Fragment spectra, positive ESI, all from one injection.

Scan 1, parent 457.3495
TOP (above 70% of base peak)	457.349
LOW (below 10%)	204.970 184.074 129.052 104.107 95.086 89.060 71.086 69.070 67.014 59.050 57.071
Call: By mass alone: 104.107 C5H14NO+, 95.086 C7H11+, 89.060 C4H9O2+, 71.086 C5H11+, 69.070 C5H9+. Commonly read as 89.060 (polyethylene glycol unit), though other structures fit. RT 1841 s.

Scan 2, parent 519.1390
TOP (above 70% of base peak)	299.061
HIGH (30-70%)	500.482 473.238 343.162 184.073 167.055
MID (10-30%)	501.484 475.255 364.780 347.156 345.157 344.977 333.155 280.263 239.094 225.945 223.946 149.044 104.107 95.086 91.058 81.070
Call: Reads as metal adduct ion. A better scan would help confirm this. Estimated probability 0.79. RT 1842 s.

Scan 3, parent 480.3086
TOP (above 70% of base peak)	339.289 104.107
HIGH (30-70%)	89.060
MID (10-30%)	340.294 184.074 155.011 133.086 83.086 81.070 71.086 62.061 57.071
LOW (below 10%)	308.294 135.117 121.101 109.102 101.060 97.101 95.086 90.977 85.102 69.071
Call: Ion formula C23H47NO7P+; adduct and structure open. Likely class: Glycerophospholipids. Estimated probability 1.00. RT 1842 s.
Annotated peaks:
- 184.074 C5H15NO4P+
- 155.011 C3H8O5P+
- 135.117 C10H15+
- 133.086 C6H13O3+
- 121.101 C9H13+
- 109.102 C8H13+
- 104.107 C5H14NO+
- 101.060 C5H9O2+
- 97.101 C7H13+
- 95.086 C7H11+
- 89.060 C4H9O2+
- 85.102 C6H13+
- 83.086 C6H11+
- 81.070 C6H9+
- 71.086 C5H11+
- 69.071 C5H9+
- 62.061 C2H8NO+
- 57.071 C4H9+

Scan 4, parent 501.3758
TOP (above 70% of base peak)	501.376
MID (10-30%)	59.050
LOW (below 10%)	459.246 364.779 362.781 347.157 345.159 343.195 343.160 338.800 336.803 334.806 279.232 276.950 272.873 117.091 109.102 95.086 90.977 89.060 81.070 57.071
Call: By mass alone: 117.091 C6H13O2+, 109.102 C8H13+, 95.086 C7H11+, 89.060 C4H9O2+, 81.070 C6H9+, 57.071 C4H9+. RT 1843 s.

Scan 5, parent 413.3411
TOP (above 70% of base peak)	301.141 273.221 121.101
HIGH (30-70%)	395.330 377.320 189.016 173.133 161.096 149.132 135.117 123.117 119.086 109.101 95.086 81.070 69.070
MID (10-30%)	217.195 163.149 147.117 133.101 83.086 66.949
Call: Ion C28H45O2+, likely [M+H]+ of C28H44O2; structure open. Estimated probability 0.83. RT 1844 s.
Structure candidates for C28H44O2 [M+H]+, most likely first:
- 1alpha-hydroxyvitamin D2, C=C1C(=CC=C2CCCC3(C)C2CCC3C(C)C=CC(C)C(C)C)CC(O)CC1O, p=9%
- 25-hydroxyvitamin D2, C=C1CCC(O)CC1=CC=C1CCCC2(C)C1CCC2C(C)C=CC(C)C(C)(C)O, p=8%
- CC1C(O)CCC2(C)C1CCC1(C)C3CCC4(C)CCC(C)(C)CC4C3=CC(=O)C12, p=5%
- C=C1CC(=C)C(O)CC1=CC=C1CCCC2(C)C1CCC2C(C)CCCC(C)(C)O, p=4%
- other, p=74%
Annotated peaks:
- 173.133 C13H17+
- 163.149 C12H19+
- 161.096 C11H13O+
- 149.132 C11H17+
- 147.117 C11H15+
- 135.117 C10H15+
- 133.101 C10H13+
- 123.117 C9H15+
- 121.101 C9H13+
- 119.086 C9H11+
- 109.101 C8H13+
- 95.086 C7H11+
- 83.086 C6H11+
- 81.070 C6H9+
- 69.070 C5H9+

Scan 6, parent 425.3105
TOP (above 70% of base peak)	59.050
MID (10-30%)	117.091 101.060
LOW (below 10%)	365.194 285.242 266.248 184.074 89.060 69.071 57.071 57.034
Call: Likely PPG (7), CC(O)COC(C)COC(C)COC(C)COC(C)COC(C)COC(C)CO (C21H44O8, [M+H]+). Likely class: Organooxygen compounds. Estimated probability 0.71. RT 1844 s.
Structure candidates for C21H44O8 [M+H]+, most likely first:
- PPG (7), CC(O)COC(C)COC(C)COC(C)COC(C)COC(C)COC(C)CO, p=71%
- other, p=29%
Annotated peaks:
- 117.091 C6H13O2+
- 101.060 C5H9O2+
- 89.060 C4H9O2+ (*COC(C)CO)
- 59.050 C3H7O+
- 57.034 C3H5O+

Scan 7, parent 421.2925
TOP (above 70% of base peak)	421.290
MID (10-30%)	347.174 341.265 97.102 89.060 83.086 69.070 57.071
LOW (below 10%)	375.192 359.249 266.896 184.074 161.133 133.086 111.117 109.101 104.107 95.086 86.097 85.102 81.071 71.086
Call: By mass alone: 161.133 C12H17+, 111.117 C8H15+, 109.101 C8H13+, 104.107 C5H14NO+, 97.102 C7H13+, 95.086 C7H11+, 89.060 C4H9O2+, 86.097 C5H12N+, 85.102 C6H13+, 83.086 C6H11+, 81.071 C6H9+, 71.086 C5H11+, 69.070 C5H9+, 57.071 C4H9+. Commonly read as 104.107 (choline), 89.060 (polyethylene glycol unit), though other structures fit. RT 1845 s.

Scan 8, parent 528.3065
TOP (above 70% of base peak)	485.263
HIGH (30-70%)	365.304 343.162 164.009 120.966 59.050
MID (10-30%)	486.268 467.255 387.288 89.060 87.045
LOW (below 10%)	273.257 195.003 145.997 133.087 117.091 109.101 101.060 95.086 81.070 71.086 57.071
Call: A weak lead: LPE 20:2, C25H48NO7P, [M+Na]+. Estimated probability 0.63. RT 1845 s.
Annotated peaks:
- 485.263 C23H43NaO7P+ loss of C2H5N
- 467.255 C23H41NaO6P+ loss of C2H7NO
- 387.288 C23H40NaO3+
- 365.304 C21H42NaO3+
- 195.003 C3H9NaO6P+
- 164.009 C2H8NNaO4P+
- 145.997 C2H6NNaO3P+
- 117.091 C6H13O2+
- 109.101 C8H13+
- 101.060 C5H9O2+
- 95.086 C7H11+
- 87.045 C4H7O2+
- 81.070 C6H9+
- 71.086 C5H11+
- 59.050 C3H7O+
- 57.071 C4H9+

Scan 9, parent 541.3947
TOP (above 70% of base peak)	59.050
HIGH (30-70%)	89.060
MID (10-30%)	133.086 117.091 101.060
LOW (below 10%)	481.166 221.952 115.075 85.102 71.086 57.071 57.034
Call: [M+H]+ of C27H56O10; probably PPG (9), CC(O)COC(C)COC(C)COC(C)COC(C)COC(C)COC(C)COC(C)COC(C)CO or a near isomer. Likely class: Organooxygen compounds. Estimated probability 0.78. RT 1845 s.
Structure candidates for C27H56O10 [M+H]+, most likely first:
- PPG (9), CC(O)COC(C)COC(C)COC(C)COC(C)COC(C)COC(C)COC(C)COC(C)CO, p=50%
- other, p=50%
Annotated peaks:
- 133.086 C6H13O3+
- 117.091 C6H13O2+
- 101.060 C5H9O2+
- 89.060 C4H9O2+
- 85.102 C6H13+
- 71.086 C5H11+
- 59.050 C3H7O+
- 57.034 C3H5O+

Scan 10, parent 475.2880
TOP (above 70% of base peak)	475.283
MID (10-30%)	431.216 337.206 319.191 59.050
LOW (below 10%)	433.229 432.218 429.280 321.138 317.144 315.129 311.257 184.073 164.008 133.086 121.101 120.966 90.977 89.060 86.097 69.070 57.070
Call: By mass alone: 89.060 C4H9O2+, 86.097 C5H12N+, 69.070 C5H9+, 57.070 C4H9+. RT 1846 s.

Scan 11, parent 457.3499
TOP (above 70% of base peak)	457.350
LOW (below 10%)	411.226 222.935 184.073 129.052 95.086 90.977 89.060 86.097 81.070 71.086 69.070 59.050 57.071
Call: By mass alone: 95.086 C7H11+, 89.060 C4H9O2+, 86.097 C5H12N+, 81.070 C6H9+, 71.086 C5H11+, 69.070 C5H9+, 57.071 C4H9+. Commonly read as 89.060 (polyethylene glycol unit), though other structures fit. RT 1847 s.

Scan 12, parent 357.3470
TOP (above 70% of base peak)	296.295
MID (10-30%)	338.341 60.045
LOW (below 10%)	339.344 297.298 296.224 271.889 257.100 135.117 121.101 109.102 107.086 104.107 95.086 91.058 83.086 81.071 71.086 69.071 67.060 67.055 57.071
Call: By mass alone: 95.086 C7H11+, 83.086 C6H11+, 81.071 C6H9+, 69.071 C5H9+. Ranked ion formulas (unconfirmed): C21H45N2O2+ 0.30. RT 1847 s.

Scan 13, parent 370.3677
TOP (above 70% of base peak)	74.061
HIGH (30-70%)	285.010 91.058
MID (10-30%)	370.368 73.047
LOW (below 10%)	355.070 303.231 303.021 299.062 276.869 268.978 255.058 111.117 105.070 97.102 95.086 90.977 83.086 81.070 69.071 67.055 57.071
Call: Ion C23H48NO2+, likely [M+H]+ of C23H47NO2; structure open. RT 1848 s.

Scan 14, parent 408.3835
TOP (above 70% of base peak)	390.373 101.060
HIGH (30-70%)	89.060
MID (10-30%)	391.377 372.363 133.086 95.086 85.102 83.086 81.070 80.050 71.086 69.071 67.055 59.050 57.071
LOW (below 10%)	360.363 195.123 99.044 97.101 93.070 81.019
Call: Ion formula probably C26H50NO2+. Estimated probability 0.78. RT 1848 s.
Annotated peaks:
- 390.373 C26H48NO+ loss of H2O
- 372.363 C26H46N+ loss of 2 H2O
- 360.363 C25H46N+ loss of CH4O2
- 101.060 C5H9O2+
- 99.044 C5H7O2+
- 97.101 C7H13+
- 95.086 C7H11+
- 93.070 C7H9+
- 85.102 C6H13+
- 83.086 C6H11+
- 81.070 C6H9+
- 80.050 C5H6N+
- 71.086 C5H11+
- 69.071 C5H9+
- 67.055 C5H7+
- 59.050 C3H7O+
- 57.071 C4H9+

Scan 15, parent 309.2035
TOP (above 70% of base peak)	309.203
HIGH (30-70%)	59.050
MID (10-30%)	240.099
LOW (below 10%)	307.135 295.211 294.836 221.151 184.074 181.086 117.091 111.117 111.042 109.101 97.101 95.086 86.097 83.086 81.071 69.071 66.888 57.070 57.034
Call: Ion C16H30NaO4+, likely [M+Na]+ of C16H30O4; structure open. Estimated probability 0.80. RT 1848 s.
Structure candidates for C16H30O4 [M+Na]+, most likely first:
- 3-butanoyloxydodecanoic acid, CCCCCCCCCC(CC(=O)O)OC(=O)CCC, p=15%
- CCCCCCCCCCC(OC(=O)CCC)C(=O)O (in silico), p=3%
- other, p=82%
Annotated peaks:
- 309.203 C16H30NaO4+ precursor
- 221.151 C12H22NaO2+ loss of C4H8O2
- 117.091 C6H13O2+
- 111.117 C8H15+
- 111.042 C4H8NaO2+
- 109.101 C8H13+
- 97.101 C7H13+
- 95.086 C7H11+
- 83.086 C6H11+
- 81.071 C6H9+
- 69.071 C5H9+
- 59.050 C3H7O+
- 57.070 C4H9+
- 57.034 C3H5O+

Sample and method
Source: Bathymodiolus azoricus
Acquired on: Q Exactive
Preparation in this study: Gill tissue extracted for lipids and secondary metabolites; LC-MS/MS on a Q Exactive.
Material: gill tissue
Study: Bathymodiolus comp
